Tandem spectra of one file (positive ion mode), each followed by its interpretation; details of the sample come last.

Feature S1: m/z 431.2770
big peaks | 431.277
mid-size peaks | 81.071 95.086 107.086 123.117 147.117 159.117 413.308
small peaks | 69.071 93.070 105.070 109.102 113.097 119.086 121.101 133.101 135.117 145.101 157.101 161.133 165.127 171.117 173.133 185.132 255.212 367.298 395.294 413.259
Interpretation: Ion C24H40NaO5+, likely [M+Na]+ of C24H40O5; structure open. RT = 4.8 min.
Assigned peaks: 69.071 C5H9+; 81.071 C6H9+; 93.070 C7H9+; 95.086 C7H11+; 105.070 C8H9+; 107.086 C8H11+; 109.102 C8H13+; 113.097 C7H13O+; 119.086 C9H11+; 121.101 C9H13+; 123.117 C9H15+; 133.101 C10H13+; 135.117 C10H15+; 145.101 C11H13+; 147.117 C11H15+; 157.101 C12H13+; 159.117 C12H15+; 161.133 C12H17+; 165.127 C11H17O+; 171.117 C13H15+; 173.133 C13H17+; 185.132 C14H17+; 431.277 precursor

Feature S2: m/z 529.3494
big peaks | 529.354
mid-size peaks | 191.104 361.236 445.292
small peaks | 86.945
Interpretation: Ion formula probably C30H50NaO6+. RT = 4.8 min.
Assigned peaks: 191.104 C10H16NaO2+; 361.236 C20H34NaO4+; 445.292 C25H42NaO5+; 529.354 precursor

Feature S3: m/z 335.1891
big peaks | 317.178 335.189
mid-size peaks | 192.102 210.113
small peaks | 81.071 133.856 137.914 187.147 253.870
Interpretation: Ion formula probably C19H28ClN2O+. A better scan would help confirm this. RT = 4.8 min.
Assigned peaks: 81.071 C6H9+; 317.178 C19H26ClN2+; 335.189 precursor

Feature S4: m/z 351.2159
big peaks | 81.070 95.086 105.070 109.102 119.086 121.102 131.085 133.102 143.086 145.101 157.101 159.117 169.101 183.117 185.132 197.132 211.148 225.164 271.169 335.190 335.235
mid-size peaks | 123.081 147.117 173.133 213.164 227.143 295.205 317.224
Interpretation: Ion formula probably C20H31O5+. RT = 4.8 min.
Assigned peaks: 81.070 C6H9+; 95.086 C7H11+; 105.070 C8H9+; 109.102 C8H13+; 119.086 C9H11+; 121.102 C9H13+; 123.081 C8H11O+; 131.085 C10H11+; 133.102 C10H13+; 143.086 C11H11+; 145.101 C11H13+; 147.117 C11H15+; 157.101 C12H13+; 159.117 C12H15+; 169.101 C13H13+; 173.133 C13H17+; 183.117 C14H15+; 185.132 C14H17+; 213.164 C16H21+; 225.164 C17H21+; 271.169 C18H23O2+

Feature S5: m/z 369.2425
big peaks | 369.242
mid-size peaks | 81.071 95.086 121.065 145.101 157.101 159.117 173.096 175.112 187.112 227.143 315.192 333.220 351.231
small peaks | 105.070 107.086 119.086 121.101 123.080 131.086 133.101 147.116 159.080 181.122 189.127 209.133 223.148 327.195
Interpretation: The ion is C24H33O3+. RT = 4.8 min.
Assigned peaks: 81.071 C6H9+; 95.086 C7H11+; 105.070 C8H9+; 107.086 C8H11+; 119.086 C9H11+; 121.065 C8H9O+; 121.101 C9H13+; 123.080 C8H11O+; 131.086 C10H11+; 133.101 C10H13+; 145.101 C11H13+; 147.116 C11H15+; 157.101 C12H13+; 159.080 C11H11O+; 159.117 C12H15+; 173.096 C12H13O+; 175.112 C12H15O+; 181.122 C11H17O2+; 187.112 C13H15O+; 189.127 C13H17O+; 209.133 C16H17+; 223.148 C17H19+; 227.143 C16H19O+; 369.242 precursor

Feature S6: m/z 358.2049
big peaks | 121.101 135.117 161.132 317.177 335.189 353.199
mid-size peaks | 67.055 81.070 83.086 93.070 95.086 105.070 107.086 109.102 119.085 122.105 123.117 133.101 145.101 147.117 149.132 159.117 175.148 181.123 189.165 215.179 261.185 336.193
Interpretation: Low-mass fragments fit 161.132 C12H17+, 159.117 C12H15+, 149.132 C11H17+, 147.117 C11H15+, 135.117 C10H15+, 133.101 C10H13+, 123.117 C9H15+, 121.101 C9H13+, 119.085 C9H11+, 109.102 C8H13+, 107.086 C8H11+, 105.070 C8H9+, 95.086 C7H11+, 93.070 C7H9+, 83.086 C6H11+, 81.070 C6H9+. RT = 4.9 min

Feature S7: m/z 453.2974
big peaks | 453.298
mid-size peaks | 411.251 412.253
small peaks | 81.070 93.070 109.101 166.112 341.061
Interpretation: Ion formula probably C27H42NaO4+. A better scan would help confirm this. RT = 4.9 min.
Structure candidates for C27H42O4 [M+Na]+, most likely first: C=C1C(=CC=C2CCCC3(C)C2CCC3C(C)CCC(O)C2(C)CO2)CC(O)CC1O (0.15); other (0.85)
Assigned peaks: 81.070 C6H9+; 93.070 C7H9+; 109.101 C8H13+; 411.251 C24H36NaO4+; 453.298 precursor

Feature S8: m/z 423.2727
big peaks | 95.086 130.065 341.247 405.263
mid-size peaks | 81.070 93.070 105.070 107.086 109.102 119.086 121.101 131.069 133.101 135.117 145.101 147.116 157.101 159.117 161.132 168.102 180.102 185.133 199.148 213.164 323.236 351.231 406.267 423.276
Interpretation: Ion C24H39O6+, likely [M+H]+ of C24H38O6; structure open. A better scan would help confirm this. RT = 4.9 min.
Assigned peaks: 81.070 C6H9+; 93.070 C7H9+; 95.086 C7H11+; 105.070 C8H9+; 107.086 C8H11+; 109.102 C8H13+; 119.086 C9H11+; 121.101 C9H13+; 133.101 C10H13+; 135.117 C10H15+; 145.101 C11H13+; 147.116 C11H15+; 157.101 C12H13+; 159.117 C12H15+; 161.132 C12H17+; 185.133 C14H17+; 199.148 C15H19+; 213.164 C16H21+; 341.247 C23H33O2+; 405.263 C24H37O5+; 423.276 precursor

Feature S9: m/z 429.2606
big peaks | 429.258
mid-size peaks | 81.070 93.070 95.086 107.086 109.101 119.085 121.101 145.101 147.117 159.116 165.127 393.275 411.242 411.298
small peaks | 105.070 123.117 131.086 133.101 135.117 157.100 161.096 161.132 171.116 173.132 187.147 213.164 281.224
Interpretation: Low-mass fragments fit 147.117 C11H15+, 135.117 C10H15+, 133.101 C10H13+, 131.086 C10H11+, 123.117 C9H15+, 121.101 C9H13+, 119.085 C9H11+, 109.101 C8H13+, 107.086 C8H11+, 105.070 C8H9+, 95.086 C7H11+, 93.070 C7H9+, 81.070 C6H9+. RT = 4.9 min

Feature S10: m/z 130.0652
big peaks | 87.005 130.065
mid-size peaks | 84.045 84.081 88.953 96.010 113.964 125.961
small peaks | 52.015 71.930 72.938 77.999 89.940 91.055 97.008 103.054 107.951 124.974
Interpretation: Ion formula probably C9H8N+. May be an in-source fragment. RT = 4.9 min

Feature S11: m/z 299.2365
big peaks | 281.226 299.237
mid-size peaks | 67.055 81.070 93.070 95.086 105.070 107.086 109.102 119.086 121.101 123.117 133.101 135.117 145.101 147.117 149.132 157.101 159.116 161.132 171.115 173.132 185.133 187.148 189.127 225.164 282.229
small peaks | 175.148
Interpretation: The ion is C21H31O+. RT = 4.9 min.
Structure candidates, most likely first: 5beta-pregnan-3,20-dione, CC(=O)C1CCC2C3CCC4CC(=O)CCC4(C)C3CCC12C as [M+H-H2O]+ (0.15); C=C1CCCCC1=CC=C1CCCC2(C)C(C(C)=O)CCC12 as [M+H]+ (0.04); CC(=O)C1(O)CCC2C3CCC4CCC=CC4(C)C3CCC21C as [M+H-H2O]+ (0.03); other (0.78)
Assigned peaks: 67.055 C5H7+; 81.070 C6H9+; 93.070 C7H9+; 95.086 C7H11+; 105.070 C8H9+; 107.086 C8H11+; 109.102 C8H13+; 119.086 C9H11+; 121.101 C9H13+; 123.117 C9H15+; 133.101 C10H13+; 135.117 C10H15+; 145.101 C11H13+; 147.117 C11H15+; 149.132 C11H17+; 157.101 C12H13+; 159.116 C12H15+; 161.132 C12H17+; 173.132 C13H17+; 175.148 C13H19+; 185.133 C14H17+; 187.148 C14H19+; 189.127 C13H17O+; 225.164 C17H21+; 299.237 precursor

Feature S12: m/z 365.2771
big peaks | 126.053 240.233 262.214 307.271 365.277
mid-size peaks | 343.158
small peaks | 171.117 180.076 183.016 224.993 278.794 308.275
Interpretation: The ion is C19H38N2NaO3+. RT = 4.9 min.
Assigned peaks: 126.053 C4H9NNaO2+; 171.117 C13H15+; 240.233 C15H30NO+; 262.214 C15H29NNaO+; 365.277 precursor

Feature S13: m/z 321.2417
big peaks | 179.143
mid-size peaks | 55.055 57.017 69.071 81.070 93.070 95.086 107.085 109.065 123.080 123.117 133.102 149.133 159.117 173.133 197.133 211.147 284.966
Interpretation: Ranked ion formulas (unconfirmed): C20H33O3+, score 0.52. If C20H33O3+: main product ions: 179.143 C12H19O+, 173.133 C13H17+, 159.117 C12H15+, 149.133 C11H17+, 133.102 C10H13+, 123.117 C9H15+, 123.080 C8H11O+, 109.065 C7H9O+, 107.085 C8H11+, 95.086 C7H11+, 93.070 C7H9+, 81.070 C6H9+, 69.071 C5H9+, 55.055 C4H7+. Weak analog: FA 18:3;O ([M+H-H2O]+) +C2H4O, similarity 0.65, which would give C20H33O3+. RT = 5.0 min

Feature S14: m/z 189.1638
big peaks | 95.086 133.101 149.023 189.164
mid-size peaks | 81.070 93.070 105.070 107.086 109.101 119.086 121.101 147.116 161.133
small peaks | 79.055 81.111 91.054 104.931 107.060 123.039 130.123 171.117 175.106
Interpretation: The ion is C14H21+. RT = 5.0 min.
Assigned peaks: 79.055 C6H7+; 81.070 C6H9+; 91.054 C7H7+; 93.070 C7H9+; 95.086 C7H11+; 105.070 C8H9+; 107.086 C8H11+; 109.101 C8H13+; 119.086 C9H11+; 121.101 C9H13+; 133.101 C10H13+; 147.116 C11H15+; 161.133 C12H17+; 189.164 precursor

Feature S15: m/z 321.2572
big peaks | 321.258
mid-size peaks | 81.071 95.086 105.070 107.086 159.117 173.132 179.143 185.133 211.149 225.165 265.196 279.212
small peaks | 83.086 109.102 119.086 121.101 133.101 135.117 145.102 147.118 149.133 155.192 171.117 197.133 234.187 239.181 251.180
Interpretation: Ion C24H33+, likely [M+H-2H2O]+ of C24H36O2; structure open. RT = 5.0 min.
Structure candidates for C24H36O2 [M+H-2H2O]+, most likely first: CC12CCC(O)CC1=CC(O)C1C2CCC2(C)C(C3=CCCC3)CCC12 (0.29); CC#CC(C)(O)C1CCC2C3CC=C4CC(O)CCC4(C)C3CCC21C (0.06); C=CCC1(O)CC2C3CC=C4CC(O)CCC4(C)C3CCC2(C)C1=CC (0.04); other (0.61)
Assigned peaks: 81.071 C6H9+; 83.086 C6H11+; 95.086 C7H11+; 105.070 C8H9+; 107.086 C8H11+; 109.102 C8H13+; 119.086 C9H11+; 121.101 C9H13+; 133.101 C10H13+; 135.117 C10H15+; 145.102 C11H13+; 147.118 C11H15+; 149.133 C11H17+; 159.117 C12H15+; 171.117 C13H15+; 173.132 C13H17+; 185.133 C14H17+; 197.133 C15H17+; 211.149 C16H19+; 225.165 C17H21+; 239.181 C18H23+; 251.180 C19H23+; 265.196 C20H25+; 279.212 C21H27+; 321.258 precursor

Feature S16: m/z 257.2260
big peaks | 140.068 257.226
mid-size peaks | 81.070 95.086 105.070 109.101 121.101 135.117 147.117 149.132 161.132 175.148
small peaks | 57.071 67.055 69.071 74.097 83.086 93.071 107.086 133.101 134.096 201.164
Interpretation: The ion is C19H29+. RT = 5.1 min

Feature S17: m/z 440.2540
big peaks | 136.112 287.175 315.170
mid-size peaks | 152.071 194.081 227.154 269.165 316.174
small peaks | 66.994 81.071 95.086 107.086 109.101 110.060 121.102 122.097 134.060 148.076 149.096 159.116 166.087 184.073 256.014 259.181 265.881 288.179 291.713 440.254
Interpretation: Ion formula probably C25H34N3O4+. Another ion of the same compound would help confirm this. RT = 5.1 min.
Assigned peaks: 122.097 C8H12N+; 136.112 C9H14N+; 148.076 C9H10NO+; 152.071 C8H10NO2+; 194.081 C10H12NO3+; 227.154 C15H19N2+; 269.165 C17H21N2O+; 287.175 C17H23N2O2+; 315.170 C18H23N2O3+; 440.254 precursor

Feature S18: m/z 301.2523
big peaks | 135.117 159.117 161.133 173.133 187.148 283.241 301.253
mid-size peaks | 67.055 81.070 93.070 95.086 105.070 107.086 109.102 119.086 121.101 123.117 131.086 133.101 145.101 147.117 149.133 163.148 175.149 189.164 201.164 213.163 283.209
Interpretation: The ion is C21H33O+. RT = 5.1 min.
Assigned peaks: 67.055 C5H7+; 81.070 C6H9+; 93.070 C7H9+; 95.086 C7H11+; 105.070 C8H9+; 107.086 C8H11+; 109.102 C8H13+; 119.086 C9H11+; 121.101 C9H13+; 123.117 C9H15+; 131.086 C10H11+; 133.101 C10H13+; 135.117 C10H15+; 145.101 C11H13+; 147.117 C11H15+; 149.133 C11H17+; 159.117 C12H15+; 161.133 C12H17+; 163.148 C12H19+; 173.133 C13H17+; 175.149 C13H19+; 187.148 C14H19+; 189.164 C14H21+; 201.164 C15H21+; 213.163 C16H21+; 301.253 precursor

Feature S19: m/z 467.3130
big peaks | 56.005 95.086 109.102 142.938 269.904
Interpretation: Ion formula probably C28H44NaO4+. Another ion of the same compound would help confirm this. RT = 5.1 min

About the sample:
Organism or sample type: Rattus norvegicus
Mass spectrometer: Q Exactive
Study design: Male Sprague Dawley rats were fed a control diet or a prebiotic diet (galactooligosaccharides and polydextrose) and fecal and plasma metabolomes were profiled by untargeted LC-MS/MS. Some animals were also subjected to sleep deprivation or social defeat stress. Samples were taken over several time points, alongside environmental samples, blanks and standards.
Treatment: prebiotic diet (GOS and polydextrose)
Sleep: sleep deprivation
Time: time point 4
Strain: Sprague Dawley
Extract: methanol-water methanol-water (1:1)
Method: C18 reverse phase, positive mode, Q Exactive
Material: feces
Latitude and longitude as deposited: 42.06 N, 87.67 W
Data set: ONR Primary - Stool and Plasma
Tags: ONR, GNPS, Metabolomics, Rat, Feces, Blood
